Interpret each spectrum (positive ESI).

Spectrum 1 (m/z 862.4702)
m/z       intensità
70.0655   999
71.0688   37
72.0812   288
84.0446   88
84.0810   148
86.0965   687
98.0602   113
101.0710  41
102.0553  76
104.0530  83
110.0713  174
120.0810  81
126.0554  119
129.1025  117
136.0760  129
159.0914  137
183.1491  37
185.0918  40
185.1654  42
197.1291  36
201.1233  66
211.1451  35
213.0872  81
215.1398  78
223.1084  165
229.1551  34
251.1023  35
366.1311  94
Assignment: Small ions: 159.0914 C10H11N2+, 136.0760 C8H10NO+, 126.0554 C6H8NO2+, 110.0713 C5H8N3+, 102.0553 C4H8NO2+, 98.0602 C5H8NO+, 86.0965 C5H12N+, 84.0810 C5H10N+, 84.0446 C4H6NO+, 72.0812 C4H10N+, 70.0655 C4H8N+. Commonly read as 110.0713 (histidine immonium), 86.0965 (leucine or isoleucine immonium), 70.0655 (proline immonium), though other structures fit. Retention 3.2 min.

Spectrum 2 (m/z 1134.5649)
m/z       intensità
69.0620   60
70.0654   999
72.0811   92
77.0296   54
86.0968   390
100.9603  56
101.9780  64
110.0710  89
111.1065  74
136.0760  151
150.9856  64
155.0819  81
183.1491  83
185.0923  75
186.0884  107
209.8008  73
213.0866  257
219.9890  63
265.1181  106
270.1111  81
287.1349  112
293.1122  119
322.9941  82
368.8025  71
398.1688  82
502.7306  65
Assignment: Small ions: 155.0819 C7H11N2O2+, 136.0760 C8H10NO+, 110.0710 C5H8N3+, 86.0968 C5H12N+, 72.0811 C4H10N+, 70.0654 C4H8N+. Commonly read as 136.0760 (tyrosine immonium), 86.0968 (leucine or isoleucine immonium), 70.0654 (proline immonium), though other structures fit. Retention 3.3 min.

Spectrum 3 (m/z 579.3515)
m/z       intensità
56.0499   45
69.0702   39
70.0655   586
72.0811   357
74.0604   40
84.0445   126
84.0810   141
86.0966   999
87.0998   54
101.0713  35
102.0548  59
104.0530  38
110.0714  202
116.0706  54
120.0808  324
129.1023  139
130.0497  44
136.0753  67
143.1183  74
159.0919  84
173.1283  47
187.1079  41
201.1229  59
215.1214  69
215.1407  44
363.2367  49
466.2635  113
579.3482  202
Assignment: Tentative formulas, best first: C28H47N6O7+ (89% of fragment height). Small ions: 159.0919 C10H11N2+, 143.1183 C7H15N2O+, 116.0706 C5H10NO2+, 110.0714 C5H8N3+, 102.0548 C4H8NO2+, 86.0966 C5H12N+, 84.0810 C5H10N+, 84.0445 C4H6NO+, 72.0811 C4H10N+, 70.0655 C4H8N+. Commonly read as 110.0714 (histidine immonium), 86.0966 (leucine or isoleucine immonium), 70.0655 (proline immonium), though other structures fit. Retention 3.3 min.

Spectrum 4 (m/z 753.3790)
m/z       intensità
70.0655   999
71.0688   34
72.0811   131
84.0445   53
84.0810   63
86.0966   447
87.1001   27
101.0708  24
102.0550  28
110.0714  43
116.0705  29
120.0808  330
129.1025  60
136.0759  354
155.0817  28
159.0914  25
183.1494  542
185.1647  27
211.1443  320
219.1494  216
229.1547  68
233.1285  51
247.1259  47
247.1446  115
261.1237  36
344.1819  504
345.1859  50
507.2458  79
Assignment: Likely formula C38H52N6O10 ([M+H]+, ion C38H53N6O10+). Retention 3.3 min.
Fragment ions: 507.2458: C24H35N4O8+; 344.1819: C15H26N3O6+; 247.1446: C14H19N2O2+; 233.1285: C13H17N2O2+; 229.1547: C11H21N2O3+; 219.1494: C13H19N2O+; 211.1443: C11H19N2O2+; 183.1494: C10H19N2O+; 136.0759: C8H10NO+; 110.0714: C5H8N3+; 86.0966: C5H12N+; 84.0810: C5H10N+; 84.0445: C4H6NO+; 72.0811: C4H10N+; 70.0655: C4H8N+

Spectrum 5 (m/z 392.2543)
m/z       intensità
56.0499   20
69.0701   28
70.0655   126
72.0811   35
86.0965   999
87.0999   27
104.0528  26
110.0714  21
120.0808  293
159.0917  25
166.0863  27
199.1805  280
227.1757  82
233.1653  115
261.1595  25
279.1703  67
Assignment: [M+H]+ of C21H33N3O4; a weak lead is Leu-Leu-Phe, CC(C)CC(N)C(=O)NC(CC(C)C)C(=O)NC(Cc1ccccc1)C(=O)O or something close to it. Retention 3.3 min.
Chance of each structure for C21H33N3O4 [M+H]+: Leu-Leu-Phe, CC(C)CC(N)C(=O)NC(CC(C)C)C(=O)NC(Cc1ccccc1)C(=O)O (0.21); Ile-Leu-Phe, CCC(C)C(N)C(=O)NC(CC(C)C)C(=O)NC(Cc1ccccc1)C(=O)O (0.05); Leu-Ile-Phe, CCC(C)C(NC(=O)C(N)CC(C)C)C(=O)NC(Cc1ccccc1)C(=O)O (0.05); Ile-Ile-Phe, CCC(C)C(N)C(=O)NC(C(=O)NC(Cc1ccccc1)C(=O)O)C(C)CC (0.04); not listed (0.65)
Fragment ions: 279.1703: C15H23N2O3+; 233.1653: C14H21N2O+; 227.1757: C12H23N2O2+; 199.1805: C11H23N2O+; 86.0965: C5H12N+; 70.0655: C4H8N+

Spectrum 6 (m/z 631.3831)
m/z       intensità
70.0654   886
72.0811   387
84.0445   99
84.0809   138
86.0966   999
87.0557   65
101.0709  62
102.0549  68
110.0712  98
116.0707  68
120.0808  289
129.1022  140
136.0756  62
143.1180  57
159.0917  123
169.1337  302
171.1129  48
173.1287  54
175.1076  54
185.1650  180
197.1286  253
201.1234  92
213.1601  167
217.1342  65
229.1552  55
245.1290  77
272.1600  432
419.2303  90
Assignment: Small ions: 173.1287 C8H17N2O2+, 169.1337 C9H17N2O+, 159.0917 C10H11N2+, 143.1180 C7H15N2O+, 136.0756 C8H10NO+, 116.0707 C5H10NO2+, 110.0712 C5H8N3+, 102.0549 C4H8NO2+, 101.0709 C4H9N2O+, 87.0557 C3H7N2O+, 86.0966 C5H12N+, 84.0809 C5H10N+, 84.0445 C4H6NO+, 72.0811 C4H10N+, 70.0654 C4H8N+. Commonly read as 86.0966 (leucine or isoleucine immonium), 70.0654 (proline immonium), though other structures fit. Retention 3.3 min.

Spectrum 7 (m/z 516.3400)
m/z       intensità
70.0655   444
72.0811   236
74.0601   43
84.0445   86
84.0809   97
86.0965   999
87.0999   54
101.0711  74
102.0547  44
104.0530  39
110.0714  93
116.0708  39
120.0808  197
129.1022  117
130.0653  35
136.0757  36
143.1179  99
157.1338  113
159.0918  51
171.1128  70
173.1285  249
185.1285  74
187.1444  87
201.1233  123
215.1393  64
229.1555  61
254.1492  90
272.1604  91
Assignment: Tentative composition C24H46N5O7+. Likely class: Carboxylic acids and derivatives. Retention 3.3 min.
Fragment ions: 272.1604: C12H22N3O4+; 254.1492: C12H20N3O3+; 229.1555: C11H21N2O3+; 215.1393: C10H19N2O3+; 201.1233: C9H17N2O3+; 187.1444: C9H19N2O2+; 185.1285: C9H17N2O2+; 173.1285: C8H17N2O2+; 171.1128: C8H15N2O2+; 159.0918: C10H11N2+; 157.1338: C8H17N2O+; 143.1179: C7H15N2O+; 110.0714: C5H8N3+; 102.0547: C4H8NO2+; 101.0711: C4H9N2O+; 86.0965: C5H12N+; 84.0809: C5H10N+; 84.0445: C4H6NO+; 74.0601: C3H8NO+; 72.0811: C4H10N+; 70.0655: C4H8N+

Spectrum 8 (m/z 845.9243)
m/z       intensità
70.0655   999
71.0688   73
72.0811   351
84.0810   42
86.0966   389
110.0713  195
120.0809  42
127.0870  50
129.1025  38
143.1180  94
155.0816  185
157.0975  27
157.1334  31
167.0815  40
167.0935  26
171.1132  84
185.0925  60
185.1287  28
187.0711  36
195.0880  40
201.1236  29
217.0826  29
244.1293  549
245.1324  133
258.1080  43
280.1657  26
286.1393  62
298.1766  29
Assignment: Small ions: 171.1132 C8H15N2O2+, 155.0816 C7H11N2O2+, 143.1180 C7H15N2O+, 110.0713 C5H8N3+, 86.0966 C5H12N+, 72.0811 C4H10N+, 70.0655 C4H8N+. Commonly read as 110.0713 (histidine immonium), 86.0966 (leucine or isoleucine immonium), 70.0655 (proline immonium), though other structures fit. Retention 3.3 min.

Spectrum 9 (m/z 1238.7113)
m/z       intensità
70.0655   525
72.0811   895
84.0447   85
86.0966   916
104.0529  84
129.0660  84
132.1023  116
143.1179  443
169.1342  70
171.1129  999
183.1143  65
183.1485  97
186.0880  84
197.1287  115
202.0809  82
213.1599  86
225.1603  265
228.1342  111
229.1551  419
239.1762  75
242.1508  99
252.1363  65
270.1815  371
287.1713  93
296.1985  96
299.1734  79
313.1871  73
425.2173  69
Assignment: Small ions: 171.1129 C8H15N2O2+, 169.1342 C9H17N2O+, 143.1179 C7H15N2O+, 132.1023 C6H14NO2+, 129.0660 C5H9N2O2+, 86.0966 C5H12N+, 84.0447 C4H6NO+, 72.0811 C4H10N+, 70.0655 C4H8N+. Commonly read as 86.0966 (leucine or isoleucine immonium), 70.0655 (proline immonium), though other structures fit. Retention 3.4 min.

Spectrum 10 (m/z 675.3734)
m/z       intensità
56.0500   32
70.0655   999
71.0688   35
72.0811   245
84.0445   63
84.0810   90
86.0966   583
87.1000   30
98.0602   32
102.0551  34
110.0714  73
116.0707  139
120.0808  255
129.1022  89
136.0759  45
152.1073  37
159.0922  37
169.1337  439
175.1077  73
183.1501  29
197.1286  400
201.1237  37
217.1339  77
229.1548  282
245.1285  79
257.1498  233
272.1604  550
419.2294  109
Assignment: Small ions: 169.1337 C9H17N2O+, 116.0707 C5H10NO2+, 110.0714 C5H8N3+, 86.0966 C5H12N+, 84.0810 C5H10N+, 84.0445 C4H6NO+, 72.0811 C4H10N+, 70.0655 C4H8N+. Commonly read as 86.0966 (leucine or isoleucine immonium), 70.0655 (proline immonium), though other structures fit. Retention 3.4 min.

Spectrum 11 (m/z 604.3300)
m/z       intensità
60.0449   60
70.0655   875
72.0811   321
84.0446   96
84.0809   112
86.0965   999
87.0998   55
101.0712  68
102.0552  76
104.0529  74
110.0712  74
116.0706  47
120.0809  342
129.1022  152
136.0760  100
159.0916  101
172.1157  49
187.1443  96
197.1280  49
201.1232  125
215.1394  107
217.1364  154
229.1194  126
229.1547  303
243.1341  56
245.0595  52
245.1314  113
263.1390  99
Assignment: Small ions: 159.0916 C10H11N2+, 136.0760 C8H10NO+, 110.0712 C5H8N3+, 102.0552 C4H8NO2+, 101.0712 C4H9N2O+, 86.0965 C5H12N+, 84.0809 C5H10N+, 84.0446 C4H6NO+, 72.0811 C4H10N+, 70.0655 C4H8N+, 60.0449 C2H6NO+. Commonly read as 86.0965 (leucine or isoleucine immonium), 70.0655 (proline immonium), though other structures fit. Retention 3.4 min.

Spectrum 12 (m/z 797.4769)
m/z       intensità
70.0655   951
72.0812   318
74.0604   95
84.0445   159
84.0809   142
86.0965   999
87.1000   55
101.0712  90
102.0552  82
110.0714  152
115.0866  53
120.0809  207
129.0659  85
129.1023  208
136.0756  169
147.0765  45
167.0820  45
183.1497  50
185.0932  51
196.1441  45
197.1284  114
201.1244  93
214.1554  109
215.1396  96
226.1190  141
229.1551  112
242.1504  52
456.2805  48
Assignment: Small ions: 136.0756 C8H10NO+, 129.0659 C5H9N2O2+, 115.0866 C5H11N2O+, 110.0714 C5H8N3+, 102.0552 C4H8NO2+, 101.0712 C4H9N2O+, 86.0965 C5H12N+, 84.0809 C5H10N+, 84.0445 C4H6NO+, 74.0604 C3H8NO+, 72.0812 C4H10N+, 70.0655 C4H8N+. Commonly read as 136.0756 (tyrosine immonium), 110.0714 (histidine immonium), 86.0965 (leucine or isoleucine immonium), though other structures fit. Retention 3.4 min.

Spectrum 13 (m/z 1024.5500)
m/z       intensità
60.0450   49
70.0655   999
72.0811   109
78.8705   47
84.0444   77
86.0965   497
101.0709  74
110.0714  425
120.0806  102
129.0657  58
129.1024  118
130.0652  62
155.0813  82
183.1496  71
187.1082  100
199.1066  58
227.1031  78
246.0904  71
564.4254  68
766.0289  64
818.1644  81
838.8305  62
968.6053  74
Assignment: Small ions: 130.0652 C9H8N+, 129.0657 C5H9N2O2+, 110.0714 C5H8N3+, 101.0709 C4H9N2O+, 86.0965 C5H12N+, 84.0444 C4H6NO+, 72.0811 C4H10N+, 70.0655 C4H8N+. Commonly read as 110.0714 (histidine immonium), 86.0965 (leucine or isoleucine immonium), 70.0655 (proline immonium), though other structures fit. Retention 3.5 min.

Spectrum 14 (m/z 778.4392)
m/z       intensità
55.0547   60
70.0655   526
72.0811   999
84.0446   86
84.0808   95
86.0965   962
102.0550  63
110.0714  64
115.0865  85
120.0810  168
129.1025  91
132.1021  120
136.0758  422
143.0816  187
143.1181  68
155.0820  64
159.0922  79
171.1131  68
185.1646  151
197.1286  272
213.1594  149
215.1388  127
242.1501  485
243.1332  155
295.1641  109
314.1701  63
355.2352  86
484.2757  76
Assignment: Tentative composition C37H60N7O11+. Retention 3.5 min.
Fragment ions: 355.2352: C17H31N4O4+; 295.1641: C13H21N5O3+•; 243.1332: C11H19N2O4+; 242.1501: C11H20N3O3+; 215.1388: C10H19N2O3+; 213.1594: C11H21N2O2+; 197.1286: C10H17N2O2+; 185.1646: C10H21N2O+; 171.1131: C8H15N2O2+; 159.0922: C10H11N2+; 155.0820: C7H11N2O2+; 143.1181: C7H15N2O+; 143.0816: C6H11N2O2+; 136.0758: C8H10NO+; 132.1021: C6H14NO2+; 115.0865: C5H11N2O+; 110.0714: C5H8N3+; 102.0550: C4H8NO2+; 86.0965: C5H12N+; 84.0808: C5H10N+; 84.0446: C4H6NO+; 72.0811: C4H10N+; 70.0655: C4H8N+; 55.0547: C4H7+

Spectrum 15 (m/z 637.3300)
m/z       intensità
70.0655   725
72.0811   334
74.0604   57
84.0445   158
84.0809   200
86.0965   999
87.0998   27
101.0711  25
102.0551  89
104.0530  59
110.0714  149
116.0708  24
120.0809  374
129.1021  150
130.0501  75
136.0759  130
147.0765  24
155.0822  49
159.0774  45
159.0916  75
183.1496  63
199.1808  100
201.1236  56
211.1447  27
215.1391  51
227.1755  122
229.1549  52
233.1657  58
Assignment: Small ions: 159.0916 C10H11N2+, 136.0759 C8H10NO+, 130.0501 C5H8NO3+, 110.0714 C5H8N3+, 102.0551 C4H8NO2+, 86.0965 C5H12N+, 84.0809 C5H10N+, 84.0445 C4H6NO+, 74.0604 C3H8NO+, 72.0811 C4H10N+, 70.0655 C4H8N+. Commonly read as 86.0965 (leucine or isoleucine immonium), 84.0809 (lysine or pipecolate immonium), 84.0445 (glutamate or glutamine fragment), though other structures fit. Retention 3.5 min.

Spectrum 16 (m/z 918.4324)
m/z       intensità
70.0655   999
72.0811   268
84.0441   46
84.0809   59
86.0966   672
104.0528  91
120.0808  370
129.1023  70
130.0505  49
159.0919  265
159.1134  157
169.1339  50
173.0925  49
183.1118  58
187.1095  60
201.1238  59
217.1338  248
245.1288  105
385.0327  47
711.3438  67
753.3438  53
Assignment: Small ions: 159.1134 C7H15N2O2+, 159.0919 C10H11N2+, 86.0966 C5H12N+, 84.0809 C5H10N+, 72.0811 C4H10N+, 70.0655 C4H8N+. Commonly read as 159.0919 (tryptophan immonium), 86.0966 (leucine or isoleucine immonium), 70.0655 (proline immonium), though other structures fit. Retention 3.6 min.

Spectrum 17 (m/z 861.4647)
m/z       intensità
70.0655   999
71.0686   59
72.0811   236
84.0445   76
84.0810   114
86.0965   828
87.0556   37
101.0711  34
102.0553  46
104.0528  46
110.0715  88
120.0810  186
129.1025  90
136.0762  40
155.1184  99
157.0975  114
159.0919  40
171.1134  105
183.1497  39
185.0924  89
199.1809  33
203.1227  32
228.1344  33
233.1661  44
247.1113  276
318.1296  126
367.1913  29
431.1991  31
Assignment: Small ions: 171.1134 C8H15N2O2+, 157.0975 C7H13N2O2+, 155.1184 C8H15N2O+, 110.0715 C5H8N3+, 86.0965 C5H12N+, 84.0810 C5H10N+, 84.0445 C4H6NO+, 72.0811 C4H10N+, 70.0655 C4H8N+. Commonly read as 86.0965 (leucine or isoleucine immonium), 70.0655 (proline immonium), though other structures fit. Retention 3.6 min.

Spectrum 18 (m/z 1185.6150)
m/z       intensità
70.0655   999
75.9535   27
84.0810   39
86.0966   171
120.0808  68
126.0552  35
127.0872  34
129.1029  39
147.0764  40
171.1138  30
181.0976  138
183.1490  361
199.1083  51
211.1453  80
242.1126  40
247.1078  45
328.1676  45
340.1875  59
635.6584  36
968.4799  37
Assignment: Tentative composition C53H86N12NaO17+. Another ion of the same compound would help confirm this. Retention 3.6 min.
Fragment ions: 247.1078: C13H15N2O3+; 242.1126: C9H13N7Na+; 199.1083: C9H15N2O3+; 183.1490: C10H19N2O+; 181.0976: C9H13N2O2+; 86.0966: C5H12N+; 70.0655: C4H8N+

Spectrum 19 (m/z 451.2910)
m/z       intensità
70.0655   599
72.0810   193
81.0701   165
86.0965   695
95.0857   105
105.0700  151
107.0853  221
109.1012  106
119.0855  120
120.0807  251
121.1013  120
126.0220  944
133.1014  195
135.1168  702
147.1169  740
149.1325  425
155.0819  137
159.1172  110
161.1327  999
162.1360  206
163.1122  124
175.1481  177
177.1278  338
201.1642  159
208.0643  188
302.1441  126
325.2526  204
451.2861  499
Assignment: Tentative formulas, best first: C23H39N4O5+ (96% of fragment height). Small ions: 163.1122 C11H15O+, 161.1327 C12H17+, 159.1172 C12H15+, 155.0819 C7H11N2O2+, 149.1325 C11H17+, 147.1169 C11H15+, 135.1168 C10H15+, 133.1014 C10H13+, 121.1013 C9H13+, 119.0855 C9H11+, 109.1012 C8H13+, 107.0853 C8H11+, 105.0700 C8H9+, 95.0857 C7H11+, 86.0965 C5H12N+, 81.0701 C6H9+, 72.0810 C4H10N+, 70.0655 C4H8N+. Commonly read as 70.0655 (proline immonium), though other structures fit. Retention 3.6 min.

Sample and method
Organism or sample type: Mus musculus
Acquired on: Q Exactive
Study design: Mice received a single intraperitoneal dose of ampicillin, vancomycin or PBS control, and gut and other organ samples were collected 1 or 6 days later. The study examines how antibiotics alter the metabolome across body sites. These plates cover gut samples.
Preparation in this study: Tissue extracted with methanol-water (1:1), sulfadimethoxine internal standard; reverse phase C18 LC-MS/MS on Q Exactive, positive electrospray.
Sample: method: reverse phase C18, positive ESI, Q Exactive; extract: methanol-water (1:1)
Dataset: ABX 3D Mouse Plates 1-16
